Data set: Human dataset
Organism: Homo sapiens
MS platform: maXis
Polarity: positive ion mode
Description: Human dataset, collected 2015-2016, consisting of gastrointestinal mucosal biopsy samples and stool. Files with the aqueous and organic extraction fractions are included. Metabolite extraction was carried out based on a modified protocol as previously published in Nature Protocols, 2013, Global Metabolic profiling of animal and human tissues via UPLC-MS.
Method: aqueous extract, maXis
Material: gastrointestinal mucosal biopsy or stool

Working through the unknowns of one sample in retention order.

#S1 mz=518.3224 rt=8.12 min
* 104.1064: 359 (C5H14NO+)
* 125.0012: 233
* 146.9820: 81
* 184.0735: 999 (C5H15NO4P+)
* 185.0757: 148
* 258.1089: 67 (C8H21NO6P+)
* 311.2552: 62 (C19H35O3+)
* 359.2499: 81
* 500.3085: 100
* 518.3228: 84 (C26H49NO7P+ (precursor))
Probably LPC 18:3, C26H48NO7P, as [M+H]+.

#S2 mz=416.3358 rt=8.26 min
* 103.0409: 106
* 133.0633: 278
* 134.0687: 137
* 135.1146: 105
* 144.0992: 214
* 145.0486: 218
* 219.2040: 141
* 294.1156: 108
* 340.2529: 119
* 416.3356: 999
Tentatively the lipid CAR 16:0;O (C23H45NO5, [M+H]+).

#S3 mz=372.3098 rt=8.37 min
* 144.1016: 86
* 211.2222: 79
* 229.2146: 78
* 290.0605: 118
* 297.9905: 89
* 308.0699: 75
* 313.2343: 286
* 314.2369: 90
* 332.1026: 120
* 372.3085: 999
Best ion formula, uncertain: C21H42NO4+.

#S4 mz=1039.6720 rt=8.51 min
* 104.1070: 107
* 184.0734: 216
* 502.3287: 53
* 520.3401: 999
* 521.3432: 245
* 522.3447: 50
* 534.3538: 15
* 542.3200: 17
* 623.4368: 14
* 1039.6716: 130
Best ion formula, uncertain: C52H101N2O14P2+. Much of the strong signal is not assigned to this ion.

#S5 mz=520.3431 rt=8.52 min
* 104.1073: 269 (C5H14NO+)
* 124.9999: 90 (C2H6O4P+)
* 166.0627: 23
* 184.0746: 999 (C12H10NO+)
* 185.0766: 78
* 186.0780: 14
* 258.1103: 31
* 337.2736: 30
* 502.3288: 35
* 520.3411: 131 (C26H51NO7P+ (precursor))
C26H51NO7P+; most likely C26H50NO7P as [M+H]+. No structure assigned. Likely class: Glycerophospholipids.

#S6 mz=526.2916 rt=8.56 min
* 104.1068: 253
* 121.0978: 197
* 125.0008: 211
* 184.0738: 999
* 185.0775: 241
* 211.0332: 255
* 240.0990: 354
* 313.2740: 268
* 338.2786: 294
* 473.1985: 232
Best ion formula, uncertain: C27H45NO7P+. This scan alone may not settle the call.

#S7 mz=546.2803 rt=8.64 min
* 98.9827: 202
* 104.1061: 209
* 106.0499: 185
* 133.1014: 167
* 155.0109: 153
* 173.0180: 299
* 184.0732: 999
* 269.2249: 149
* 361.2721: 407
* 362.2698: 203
Fragments with one fitting formula: 133.1014 C10H13+, 106.0499 C3H8NO3+, 104.1061 C5H14NO+. Often a marker: 104.1061 (choline); isomers are possible.

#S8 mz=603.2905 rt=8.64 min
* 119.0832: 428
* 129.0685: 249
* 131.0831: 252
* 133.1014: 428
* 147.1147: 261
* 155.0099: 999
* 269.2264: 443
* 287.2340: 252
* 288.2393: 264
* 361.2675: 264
Best ion formula, uncertain: C29H48O11P+. This scan alone may not settle the call.

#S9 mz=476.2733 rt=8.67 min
* 120.9638: 92
* 195.0017: 143 (C3H9NaO6P+)
* 290.9346: 96
* 313.2719: 414 (C19H37O3+)
* 314.2749: 101
* 415.2165: 125
* 433.2309: 999 (C19H39NaO7P+ (C2H5N lost))
* 434.2355: 209
* 449.1976: 88
* 476.2727: 69 (C21H44NNaO7P+ (precursor))
Probably LPE 16:0, C21H44NO7P, as [M+Na]+.

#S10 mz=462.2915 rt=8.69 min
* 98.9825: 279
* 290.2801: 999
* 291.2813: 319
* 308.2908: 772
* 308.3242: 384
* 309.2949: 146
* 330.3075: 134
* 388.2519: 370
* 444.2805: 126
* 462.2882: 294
Neutral losses: H2O to 444.2805.

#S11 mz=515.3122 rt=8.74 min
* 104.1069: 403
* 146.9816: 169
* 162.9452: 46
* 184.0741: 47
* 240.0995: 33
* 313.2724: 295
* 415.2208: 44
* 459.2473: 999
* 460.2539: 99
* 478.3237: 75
Neutral losses: C4H8 to 459.2473. Fragments with one fitting formula: 104.1069 C5H14NO+. Often a marker: 104.1069 (choline); isomers are possible.

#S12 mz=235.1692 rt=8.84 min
* 59.9478: 77
* 123.0399: 83
* 135.0395: 124
* 152.9355: 79
* 163.0726: 116
* 179.1051: 999 (C11H15O2+ (C4H8 lost))
* 180.1103: 210
* 219.1371: 139 (C14H19O2+ (CH4 lost))
* 220.1400: 127
* 235.1669: 335 (C15H23O2+ (precursor))
C15H23O2+; most likely C15H22O2 as [M+H]+. No structure assigned.

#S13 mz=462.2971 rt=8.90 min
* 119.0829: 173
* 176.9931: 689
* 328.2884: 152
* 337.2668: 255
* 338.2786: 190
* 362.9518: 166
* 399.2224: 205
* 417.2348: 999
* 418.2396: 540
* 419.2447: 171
Best ion formula, uncertain: C23H45NO6P+. This ion alone may not settle the call. Much of the strong signal is not assigned to this ion.

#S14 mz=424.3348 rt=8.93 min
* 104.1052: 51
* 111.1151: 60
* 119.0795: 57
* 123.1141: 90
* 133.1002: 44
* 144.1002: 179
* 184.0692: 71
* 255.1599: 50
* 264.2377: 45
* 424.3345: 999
Fragments with one fitting formula: 133.1002 C10H13+.

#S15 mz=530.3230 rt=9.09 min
* 104.1065: 491 (C5H14NO+)
* 131.0863: 360
* 133.1015: 338 (C10H13+)
* 147.1161: 428 (C11H15+)
* 176.9950: 302 (C5H6O5P+)
* 337.2754: 320
* 358.3099: 360 (C24H40NO+)
* 389.3024: 999 (C25H41O3+)
* 390.3073: 685
* 473.2613: 563
C27H49NO7P+; most likely C27H48NO7P as [M+H]+. No structure assigned. Likely class: Glycerophospholipids.

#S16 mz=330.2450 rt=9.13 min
* 226.2512: 999 (C15H32N+)
* 226.2840: 138
* 227.2614: 164
* 241.1969: 125 (C15H29S+ (C3H7NO2 lost))
* 250.2487: 141
* 284.2396: 350 (C17H34NS+ (CH2O2 lost))
* 285.2417: 182
* 285.8523: 129
* 313.2164: 162
* 330.2474: 450 (C18H36NO2S+ (precursor))
Best ion formula, uncertain: C18H36NO2S+.

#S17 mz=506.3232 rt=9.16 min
* 104.1064: 355 (C5H14NO+)
* 124.9979: 341
* 136.0670: 115
* 181.0265: 519 (C5H10O5P+)
* 184.0737: 999 (C5H15NO4P+)
* 194.9994: 172
* 240.0978: 508 (C8H19NO5P+)
* 337.2681: 313
* 365.3017: 264 (C23H41O3+)
* 504.3518: 151
Best ion formula, uncertain: C25H49NO7P+. Likely class: Glycerophospholipids.

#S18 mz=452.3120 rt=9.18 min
* 152.0579: 65
* 155.0099: 72 (C3H8O5P+)
* 201.0186: 61
* 280.2987: 999 (C19H38N+)
* 281.3005: 137
* 298.3104: 213 (C19H40NO+)
* 378.2752: 111 (C19H41NO4P+ (C3H6O2 lost))
* 405.1657: 64
* 435.3048: 72
* 452.3123: 204 (C22H47NO6P+ (precursor))
Probably LPE O-17:1, C22H46NO6P, as [M+H]+.

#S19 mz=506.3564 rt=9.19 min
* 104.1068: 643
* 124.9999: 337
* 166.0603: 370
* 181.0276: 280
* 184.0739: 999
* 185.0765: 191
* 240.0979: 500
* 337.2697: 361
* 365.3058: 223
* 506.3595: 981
Best ion formula, uncertain: C26H53NO6P+.

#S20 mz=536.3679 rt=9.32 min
* 104.1044: 275
* 131.0797: 72
* 166.0044: 70
* 184.0728: 999 (C5H15NO4P+)
* 185.0784: 90
* 363.2831: 102
* 431.8842: 68
* 534.3378: 106
* 534.3857: 70
* 536.3685: 252 (C27H55NO7P+ (precursor))
Probably LPC 19:1, C27H54NO7P, as [M+H]+.

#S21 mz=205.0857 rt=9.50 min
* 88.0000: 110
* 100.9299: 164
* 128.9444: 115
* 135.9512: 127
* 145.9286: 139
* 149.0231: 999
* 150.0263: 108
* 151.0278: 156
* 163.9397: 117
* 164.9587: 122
Best ion formula, uncertain: C12H13O3+. Much of the strong signal is not assigned to this ion.

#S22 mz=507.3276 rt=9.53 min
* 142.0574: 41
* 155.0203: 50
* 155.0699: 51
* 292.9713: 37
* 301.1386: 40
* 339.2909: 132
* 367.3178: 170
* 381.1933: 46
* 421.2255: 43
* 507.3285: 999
No confident match or formula.

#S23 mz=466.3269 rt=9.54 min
* 112.9995: 143 (CH6O4P+)
* 155.0135: 197
* 169.0260: 135 (C4H10O5P+)
* 294.3144: 999 (C20H40N+)
* 295.3195: 87
* 312.3248: 352 (C20H42NO+)
* 392.2860: 85
* 463.3011: 449
* 464.3054: 260
* 466.3245: 337 (C23H49NO6P+ (precursor))
C23H49NO6P+; most likely C23H48NO6P as [M+H]+. No structure assigned. Likely class: Glycerophospholipids.

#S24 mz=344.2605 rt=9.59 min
* 101.0407: 152 (C5H9S+)
* 109.1035: 276
* 116.0538: 251
* 240.2676: 999 (C16H34N+)
* 241.2713: 181
* 255.2156: 246
* 283.2612: 177 (C18H35O2+ (CH3NS lost))
* 298.2573: 872 (C18H36NS+ (CH2O2 lost))
* 327.2347: 324 (C19H35O2S+ (NH3 lost))
* 344.2599: 546 (C19H38NO2S+ (precursor))
Best ion formula, uncertain: C19H38NO2S+.

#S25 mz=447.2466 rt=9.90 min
* 113.0000: 126
* 134.9821: 400 (CH5NaO4P+)
* 169.0236: 212
* 209.0191: 166
* 239.2364: 107 (C16H31O+)
* 313.2727: 535 (C19H37O3+)
* 314.2738: 153
* 339.2884: 154 (C19H40NaO3+)
* 353.2615: 134
* 447.2462: 999 (C20H41NaO7P+ (precursor))
Best ion formula, uncertain: C20H41NaO7P+.
Candidates for C20H41O7P [M+Na]+, with the chance of each: CCCCCCCCCCCCCCCC(=O)OCC(O)COP(=O)(O)OC 0.23; (2-methoxy-3-phosphonooxypropyl) hexadecanoate, CCCCCCCCCCCCCCCC(=O)OCC(COP(=O)(O)O)OC 0.03; none of these 0.74

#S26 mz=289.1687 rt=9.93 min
* 106.0627: 56
* 167.0722: 52
* 180.0810: 179 (C13H10N+)
* 182.0964: 108 (C13H12N+)
* 183.1037: 163 (C13H13N+•)
* 197.1062: 195 (C13H13N2+ (C7H8 lost))
* 198.1145: 999 (C13H14N2+•)
* 199.1171: 162
* 287.1516: 54
* 289.1644: 155
Tentatively DTPD, Cc1ccccc1Nc1ccc(Nc2ccccc2C)cc1 (C20H20N2, [M+H]+). Likely class: Benzene and substituted derivatives.
Candidates for C20H20N2 [M+H]+, with the chance of each: DTPD, Cc1ccccc1Nc1ccc(Nc2ccccc2C)cc1 0.65; 1-N,4-N-bis(4-methylphenyl)benzene-1,4-diamine, Cc1ccc(Nc2ccc(Nc3ccc(C)cc3)cc2)cc1 0.08; 1-N,4-N-bis(3-methylphenyl)benzene-1,4-diamine, Cc1cccc(Nc2ccc(Nc3cccc(C)c3)cc2)c1 0.03; none of these 0.24

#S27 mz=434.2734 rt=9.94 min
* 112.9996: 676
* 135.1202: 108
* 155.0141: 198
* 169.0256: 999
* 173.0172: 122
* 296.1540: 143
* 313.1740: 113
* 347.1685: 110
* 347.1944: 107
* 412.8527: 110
Best ion formula, uncertain: C22H42O6P+. What was isolated is the M+1 isotope of that ion.

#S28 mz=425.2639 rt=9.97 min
* 95.0840: 49
* 109.1011: 79 (C8H13+)
* 112.9995: 740 (CH6O4P+)
* 169.0260: 948 (C4H10O5P+)
* 170.0279: 51
* 187.0353: 129 (C4H12O6P+)
* 239.2354: 63 (C16H31O+)
* 313.2730: 999 (C19H37O3+)
* 314.2765: 246
* 315.2798: 52
[M+H]+ of C20H41O7P; a weak lead is CCCCCCCCCCCCCCCC(=O)OCC(O)COP(=O)(O)OC or something close to it.
Candidates for C20H41O7P [M+H]+, with the chance of each: CCCCCCCCCCCCCCCC(=O)OCC(O)COP(=O)(O)OC 0.61; CCCCCCCCCCCCCCCC(=O)OC(CO)COP(=O)(O)OC (in silico) 0.05; none of these 0.34

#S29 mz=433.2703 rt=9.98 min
* 107.0848: 112 (C8H11+)
* 113.0003: 648 (CH6O4P+)
* 121.0999: 126 (C9H13+)
* 135.1180: 87
* 149.1355: 104
* 155.0134: 91
* 169.0251: 999 (C4H10O5P+)
* 293.1345: 125
* 313.3029: 113
* 327.1440: 97
Best ion formula, uncertain: C22H42O6P+.
Candidates for C22H41O6P [M+H]+, with the chance of each: CCCCCCCCC=CCCCCCCCC(=O)OCC1COP(=O)(OC)O1 0.16; CCCCCCCCC=CCCCCCCCC(=O)OC1COP(=O)(O)CC1O 0.04; none of these 0.80

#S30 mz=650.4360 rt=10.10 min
* 104.1067: 172 (C5H14NO+)
* 184.0733: 999 (C5H15NO4P+)
* 185.0800: 90 (C9H13O4+)
* 218.9627: 86
* 243.1475: 90
* 249.1319: 86 (C11H21O6+)
* 422.9381: 85
* 441.1161: 86
* 565.0516: 91
* 650.4308: 100 (C33H65NO9P+ (precursor))
Tentatively the lipid PC 25:1;O (C33H64NO9P, [M+H]+).
